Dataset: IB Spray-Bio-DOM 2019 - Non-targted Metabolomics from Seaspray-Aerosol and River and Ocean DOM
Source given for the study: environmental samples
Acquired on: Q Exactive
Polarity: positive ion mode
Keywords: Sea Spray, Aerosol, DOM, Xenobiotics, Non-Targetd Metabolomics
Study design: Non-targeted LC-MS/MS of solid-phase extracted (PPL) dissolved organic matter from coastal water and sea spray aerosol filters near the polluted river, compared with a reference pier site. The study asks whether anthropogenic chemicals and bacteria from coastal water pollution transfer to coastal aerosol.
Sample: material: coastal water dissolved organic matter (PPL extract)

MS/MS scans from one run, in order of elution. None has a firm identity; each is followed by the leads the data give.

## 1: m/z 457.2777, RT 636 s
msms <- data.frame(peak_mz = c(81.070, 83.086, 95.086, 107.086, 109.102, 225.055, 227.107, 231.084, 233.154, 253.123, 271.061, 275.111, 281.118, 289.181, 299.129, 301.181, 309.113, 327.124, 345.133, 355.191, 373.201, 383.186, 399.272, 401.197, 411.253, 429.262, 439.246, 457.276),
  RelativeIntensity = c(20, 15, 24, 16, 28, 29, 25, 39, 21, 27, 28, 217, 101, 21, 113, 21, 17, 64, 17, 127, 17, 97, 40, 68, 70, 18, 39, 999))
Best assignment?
Tentative composition C22H42NaO8+.

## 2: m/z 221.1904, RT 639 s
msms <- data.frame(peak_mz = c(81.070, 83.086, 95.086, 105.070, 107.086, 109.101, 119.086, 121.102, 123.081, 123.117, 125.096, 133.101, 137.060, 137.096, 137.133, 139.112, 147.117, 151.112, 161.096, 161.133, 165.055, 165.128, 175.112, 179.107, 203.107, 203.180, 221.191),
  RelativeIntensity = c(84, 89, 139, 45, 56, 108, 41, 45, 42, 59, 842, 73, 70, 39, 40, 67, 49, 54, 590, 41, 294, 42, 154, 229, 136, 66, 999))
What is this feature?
Likely formula C15H24O ([M+H]+, ion C15H25O+).

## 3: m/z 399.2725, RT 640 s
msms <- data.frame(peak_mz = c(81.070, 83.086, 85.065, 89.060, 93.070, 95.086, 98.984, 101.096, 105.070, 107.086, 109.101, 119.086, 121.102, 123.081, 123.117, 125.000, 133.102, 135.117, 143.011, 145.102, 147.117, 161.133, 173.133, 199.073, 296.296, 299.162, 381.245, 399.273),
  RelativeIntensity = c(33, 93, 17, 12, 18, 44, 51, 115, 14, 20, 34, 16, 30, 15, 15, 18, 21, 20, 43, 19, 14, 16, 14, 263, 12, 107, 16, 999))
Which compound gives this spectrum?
Tentative composition C20H40NaO6+. Another ion of the same compound would help confirm this.
Assigned peaks: 399.273 C20H40NaO6+ (precursor); 173.133 C13H17+; 161.133 C12H17+; 147.117 C11H15+; 145.102 C11H13+; 135.117 C10H15+; 133.102 C10H13+; 123.117 C9H15+; 123.081 C8H11O+; 121.102 C9H13+; 119.086 C9H11+; 109.101 C8H13+; 107.086 C8H11+; 105.070 C8H9+; 101.096 C6H13O+; 95.086 C7H11+; 93.070 C7H9+; 89.060 C4H9O2+; 85.065 C5H9O+; 83.086 C6H11+; 81.070 C6H9+

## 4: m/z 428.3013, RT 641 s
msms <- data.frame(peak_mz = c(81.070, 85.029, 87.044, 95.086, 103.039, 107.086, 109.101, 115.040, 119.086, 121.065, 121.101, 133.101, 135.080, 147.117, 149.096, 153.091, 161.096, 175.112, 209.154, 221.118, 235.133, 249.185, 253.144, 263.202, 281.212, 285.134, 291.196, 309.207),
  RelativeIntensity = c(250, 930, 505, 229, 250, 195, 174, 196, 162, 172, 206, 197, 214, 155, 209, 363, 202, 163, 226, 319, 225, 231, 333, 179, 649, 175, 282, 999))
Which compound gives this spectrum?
Likely formula C23H38O6 ([M+NH4]+, ion C23H42NO6+).
Assigned peaks: 309.207 C18H29O4+; 285.134 C14H21O6+; 281.212 C17H29O3+; 263.202 C17H27O2+; 253.144 C14H21O4+; 249.185 C16H25O2+; 235.133 C14H19O3+; 221.118 C13H17O3+; 209.154 C13H21O2+; 175.112 C12H15O+; 161.096 C11H13O+; 153.091 C9H13O2+; 149.096 C10H13O+; 147.117 C11H15+; 135.080 C9H11O+; 133.101 C10H13+; 121.101 C9H13+; 121.065 C8H9O+; 119.086 C9H11+; 115.040 C5H7O3+; 109.101 C8H13+; 107.086 C8H11+; 103.039 C4H7O3+; 95.086 C7H11+; 87.044 C4H7O2+; 85.029 C4H5O2+; 81.070 C6H9+

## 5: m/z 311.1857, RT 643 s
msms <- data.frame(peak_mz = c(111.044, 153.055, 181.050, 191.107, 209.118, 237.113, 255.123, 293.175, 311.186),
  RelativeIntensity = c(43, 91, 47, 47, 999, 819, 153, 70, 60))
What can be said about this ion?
Likely formula C17H26O5 ([M+H]+, ion C17H27O5+).
Assigned peaks: 311.186 C17H27O5+ (precursor); 293.175 C17H25O4+ loss of H2O; 255.123 C13H19O5+ loss of C4H8; 237.113 C13H17O4+ loss of C4H10O; 209.118 C12H17O3+; 191.107 C12H15O2+; 181.050 C9H9O4+; 153.055 C8H9O3+; 111.044 C6H7O2+

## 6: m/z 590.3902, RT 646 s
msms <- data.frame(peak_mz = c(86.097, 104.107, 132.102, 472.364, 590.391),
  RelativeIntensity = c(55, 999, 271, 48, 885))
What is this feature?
Formula candidates: C30H56NO10+ (100% of fragment height). Low-mass fragments fit 132.102 C6H14NO2+, 104.107 C5H14NO+, 86.097 C5H12N+. Possible markers: 104.107 (choline).

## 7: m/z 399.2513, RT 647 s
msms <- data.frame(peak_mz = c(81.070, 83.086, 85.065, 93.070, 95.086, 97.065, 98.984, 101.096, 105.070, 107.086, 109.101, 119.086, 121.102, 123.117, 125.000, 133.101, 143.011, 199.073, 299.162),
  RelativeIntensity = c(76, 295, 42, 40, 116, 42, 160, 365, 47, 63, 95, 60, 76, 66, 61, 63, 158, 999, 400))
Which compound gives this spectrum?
Likely Tri(butoxyethyl)phosphate, CCCCOCCOP(=O)(OCCOCCCC)OCCOCCCC (C18H39O7P, [M+H]+). Likely class: Organic phosphoric acids and derivatives.
Candidates for C18H39O7P [M+H]+, with the chance of each: Tri(butoxyethyl)phosphate, CCCCOCCOP(=O)(OCCOCCCC)OCCOCCCC, p=90%; other, p=10%
Assigned peaks: 299.162 C12H28O6P+ (*OP(=O)(OCCOCCCC)OCCOCCCC); 199.073 C6H16O5P+; 143.011 C2H8O5P+; 133.101 C10H13+; 125.000 C2H6O4P+; 123.117 C9H15+; 121.102 C9H13+; 119.086 C9H11+; 109.101 C8H13+; 107.086 C8H11+; 105.070 C8H9+; 101.096 C6H13O+ (*CCOCCCC); 98.984 H4O4P+; 97.065 C6H9O+; 95.086 C7H11+; 93.070 C7H9+; 85.065 C5H9O+; 83.086 C6H11+; 81.070 C6H9+

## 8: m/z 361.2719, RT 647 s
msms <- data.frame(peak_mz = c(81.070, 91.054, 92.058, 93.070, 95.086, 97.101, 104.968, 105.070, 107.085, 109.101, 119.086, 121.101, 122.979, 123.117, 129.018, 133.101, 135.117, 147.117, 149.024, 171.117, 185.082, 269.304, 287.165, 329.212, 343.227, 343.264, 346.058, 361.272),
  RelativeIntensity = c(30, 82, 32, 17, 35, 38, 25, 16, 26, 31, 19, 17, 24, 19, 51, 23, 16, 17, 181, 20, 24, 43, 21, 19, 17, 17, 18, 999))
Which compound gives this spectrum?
Ion formula C21H38NaO3+; adduct and structure open. Another ion of the same compound would help confirm this.

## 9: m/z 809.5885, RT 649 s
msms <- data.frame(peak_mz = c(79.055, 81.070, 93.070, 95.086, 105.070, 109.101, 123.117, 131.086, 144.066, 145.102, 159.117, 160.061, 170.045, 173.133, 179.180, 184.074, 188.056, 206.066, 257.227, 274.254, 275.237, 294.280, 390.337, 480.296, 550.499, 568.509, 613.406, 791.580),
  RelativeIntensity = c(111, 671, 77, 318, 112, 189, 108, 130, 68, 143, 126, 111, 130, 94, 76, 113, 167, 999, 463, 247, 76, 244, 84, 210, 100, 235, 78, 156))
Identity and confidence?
Precursor loses H2O to 791.580. Low-mass fragments fit 173.133 C13H17+, 170.045 C7H8NO4+, 160.061 C6H10NO4+, 159.117 C12H15+, 145.102 C11H13+, 144.066 C6H10NO3+, 131.086 C10H11+, 123.117 C9H15+, 109.101 C8H13+, 105.070 C8H9+, 95.086 C7H11+, 93.070 C7H9+, 81.070 C6H9+, 79.055 C6H7+.

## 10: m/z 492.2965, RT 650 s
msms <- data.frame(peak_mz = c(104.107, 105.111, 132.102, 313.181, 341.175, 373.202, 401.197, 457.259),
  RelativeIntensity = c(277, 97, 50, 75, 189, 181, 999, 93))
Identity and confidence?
Tentative composition C27H42NO7+. Some main peaks are unassigned, so the spectrum may be mixed.

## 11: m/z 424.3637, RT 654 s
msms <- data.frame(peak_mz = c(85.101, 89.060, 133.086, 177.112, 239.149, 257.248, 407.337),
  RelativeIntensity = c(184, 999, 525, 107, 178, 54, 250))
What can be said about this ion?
Likely Laureth-5, CCCCCCCCCCCCOCCOCCOCCOCCOCCO or a close isomer (C22H46O6, [M+NH4]+). Likely class: Organooxygen compounds.
Candidates for C22H46O6 [M+NH4]+, with the chance of each: Laureth-5, CCCCCCCCCCCCOCCOCCOCCOCCOCCO, p=82%; other, p=18%
Assigned peaks: 407.337 C22H47O6+ loss of NH3; 239.149 C10H23O6+; 85.101 C6H13+

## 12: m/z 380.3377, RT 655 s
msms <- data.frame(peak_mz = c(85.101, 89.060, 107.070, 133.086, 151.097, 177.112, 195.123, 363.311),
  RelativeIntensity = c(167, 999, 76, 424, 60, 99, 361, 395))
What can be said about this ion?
Likely 3,6,9,12-Tetraoxatetracosan-1-ol, CCCCCCCCCCCCOCCOCCOCCOCCO or a close isomer (C20H42O5, [M+NH4]+). Likely class: Organooxygen compounds.
Candidates for C20H42O5 [M+NH4]+, with the chance of each: 3,6,9,12-Tetraoxatetracosan-1-ol, CCCCCCCCCCCCOCCOCCOCCOCCO, p=83%; 2-[2-[2-[2-(3-methylundecoxy)ethoxy]ethoxy]ethoxy]ethanol, CCCCCCCCC(C)CCOCCOCCOCCOCCO, p=6%; other, p=11%
Assigned peaks: 363.311 C20H43O5+ loss of NH3; 195.123 C8H19O5+; 151.097 C6H15O4+; 107.070 C4H11O3+; 85.101 C6H13+

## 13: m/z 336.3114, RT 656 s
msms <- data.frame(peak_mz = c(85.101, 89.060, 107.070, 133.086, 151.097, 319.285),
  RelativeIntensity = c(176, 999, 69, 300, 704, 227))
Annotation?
Likely Triethylene Glycol Monododecyl Ether, CCCCCCCCCCCCOCCOCCOCCO or a close isomer (C18H38O4, [M+NH4]+). Likely class: Organooxygen compounds.
Candidates for C18H38O4 [M+NH4]+, with the chance of each: Triethylene Glycol Monododecyl Ether, CCCCCCCCCCCCOCCOCCOCCO, p=72%; 2-[2-[2-(10-methylundecoxy)ethoxy]ethoxy]ethanol, CC(C)CCCCCCCCCOCCOCCOCCO, p=6%; 2-[2-[2-(3-methylundecoxy)ethoxy]ethoxy]ethanol, CCCCCCCCC(C)CCOCCOCCOCCO, p=5%; 2-[2-[2-(9-methylundecoxy)ethoxy]ethoxy]ethanol, CCC(C)CCCCCCCCOCCOCCOCCO, p=4%; 2-[2-[2-(5-methylundecoxy)ethoxy]ethoxy]ethanol, CCCCCCC(C)CCCCOCCOCCOCCO, p=3%; other, p=10%
Assigned peaks: 319.285 C18H39O4+ loss of NH3; 151.097 C6H15O4+; 107.070 C4H11O3+; 85.101 C6H13+

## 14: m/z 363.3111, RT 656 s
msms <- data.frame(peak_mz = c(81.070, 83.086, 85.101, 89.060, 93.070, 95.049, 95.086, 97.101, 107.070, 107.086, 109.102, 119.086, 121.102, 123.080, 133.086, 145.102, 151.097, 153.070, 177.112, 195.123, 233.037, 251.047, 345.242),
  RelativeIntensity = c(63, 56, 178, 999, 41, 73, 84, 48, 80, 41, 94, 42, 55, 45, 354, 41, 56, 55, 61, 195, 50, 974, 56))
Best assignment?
[M+H]+ of C20H42O5; a weak lead is 3,6,9,12-Tetraoxatetracosan-1-ol, CCCCCCCCCCCCOCCOCCOCCOCCO or something close to it. Likely class: Organooxygen compounds.
Candidates for C20H42O5 [M+H]+, with the chance of each: 3,6,9,12-Tetraoxatetracosan-1-ol, CCCCCCCCCCCCOCCOCCOCCOCCO, p=67%; 2-[2-[2-[2-(3-methylundecoxy)ethoxy]ethoxy]ethoxy]ethanol, CCCCCCCCC(C)CCOCCOCCOCCOCCO, p=4%; other, p=29%
Assigned peaks: 195.123 C8H19O5+; 151.097 C6H15O4+; 145.102 C11H13+; 123.080 C8H11O+; 121.102 C9H13+; 119.086 C9H11+; 109.102 C8H13+; 107.086 C8H11+; 107.070 C4H11O3+; 97.101 C7H13+; 95.086 C7H11+; 95.049 C6H7O+; 93.070 C7H9+; 85.101 C6H13+; 83.086 C6H11+; 81.070 C6H9+

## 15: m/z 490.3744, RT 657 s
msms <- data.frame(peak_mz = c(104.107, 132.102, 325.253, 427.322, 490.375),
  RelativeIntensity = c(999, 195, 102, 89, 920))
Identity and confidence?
Likely LDGCC 16:0, CCCCCCCCCCCCCCCC(=O)OCC(O)COC(OCC[N+](C)(C)C)C(=O)[O-] or a close isomer (C26H51NO7, [M+H]+).
Candidates for C26H51NO7 [M+H]+, with the chance of each: LDGCC 16:0, CCCCCCCCCCCCCCCC(=O)OCC(O)COC(OCC[N+](C)(C)C)C(=O)[O-], p=82%; other, p=18%
Assigned peaks: 490.375 C26H52NO7+ (precursor); 132.102 C6H14NO2+; 104.107 C5H14NO+

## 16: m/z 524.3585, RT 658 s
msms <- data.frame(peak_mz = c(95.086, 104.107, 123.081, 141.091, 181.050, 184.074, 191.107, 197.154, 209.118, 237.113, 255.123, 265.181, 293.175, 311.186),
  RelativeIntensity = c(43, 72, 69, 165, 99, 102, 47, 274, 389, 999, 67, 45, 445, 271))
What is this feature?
Likely formula C29H46O7 ([M+NH4]+, ion C29H50NO7+).
Assigned peaks: 311.186 C17H27O5+; 293.175 C17H25O4+; 265.181 C16H25O3+; 255.123 C13H19O5+; 237.113 C13H17O4+; 209.118 C12H17O3+; 197.154 C12H21O2+; 191.107 C12H15O2+; 184.074 C9H12O4+•; 181.050 C9H9O4+; 141.091 C8H13O2+; 123.081 C8H11O+; 95.086 C7H11+

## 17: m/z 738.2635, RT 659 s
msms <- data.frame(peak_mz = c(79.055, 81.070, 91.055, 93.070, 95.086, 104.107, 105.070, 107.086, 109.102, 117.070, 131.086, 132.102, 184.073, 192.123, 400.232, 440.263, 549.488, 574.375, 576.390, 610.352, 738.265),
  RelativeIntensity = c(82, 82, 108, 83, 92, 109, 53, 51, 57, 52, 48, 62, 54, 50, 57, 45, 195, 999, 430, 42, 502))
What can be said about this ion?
Low-mass fragments fit 132.102 C6H14NO2+, 117.070 C9H9+, 109.102 C8H13+, 107.086 C8H11+, 105.070 C8H9+, 104.107 C5H14NO+, 95.086 C7H11+, 93.070 C7H9+, 91.055 C7H7+, 81.070 C6H9+, 79.055 C6H7+.

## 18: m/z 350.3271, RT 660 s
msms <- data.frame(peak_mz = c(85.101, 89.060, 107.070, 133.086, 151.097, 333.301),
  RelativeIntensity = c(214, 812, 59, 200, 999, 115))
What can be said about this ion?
[M+NH4]+ of C19H40O4; a weak lead is 2-[2-(2-tridecoxyethoxy)ethoxy]ethanol, CCCCCCCCCCCCCOCCOCCOCCO or something close to it. Likely class: Organooxygen compounds.
Candidates for C19H40O4 [M+NH4]+, with the chance of each: 2-[2-(2-tridecoxyethoxy)ethoxy]ethanol, CCCCCCCCCCCCCOCCOCCOCCO, p=57%; other, p=43%
Assigned peaks: 333.301 C19H41O4+ loss of NH3; 151.097 C6H15O4+; 107.070 C4H11O3+; 85.101 C6H13+

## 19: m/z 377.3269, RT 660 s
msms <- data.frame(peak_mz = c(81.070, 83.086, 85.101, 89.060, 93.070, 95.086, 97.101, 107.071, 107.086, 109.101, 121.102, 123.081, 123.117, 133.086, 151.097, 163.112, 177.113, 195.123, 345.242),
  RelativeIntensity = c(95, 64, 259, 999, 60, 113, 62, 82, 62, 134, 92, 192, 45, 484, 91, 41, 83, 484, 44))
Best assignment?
[M+H]+ of C21H44O5; a weak lead is 2-[2-[2-(2-tridecoxyethoxy)ethoxy]ethoxy]ethanol, CCCCCCCCCCCCCOCCOCCOCCOCCO or something close to it. Likely class: Organooxygen compounds.
Candidates for C21H44O5 [M+H]+, with the chance of each: 2-[2-[2-(2-tridecoxyethoxy)ethoxy]ethoxy]ethanol, CCCCCCCCCCCCCOCCOCCOCCOCCO, p=60%; other, p=40%
Assigned peaks: 195.123 C8H19O5+; 163.112 C11H15O+; 151.097 C6H15O4+; 123.117 C9H15+; 123.081 C8H11O+; 121.102 C9H13+; 109.101 C8H13+; 107.086 C8H11+; 107.071 C4H11O3+; 97.101 C7H13+; 95.086 C7H11+; 93.070 C7H9+; 85.101 C6H13+; 83.086 C6H11+; 81.070 C6H9+
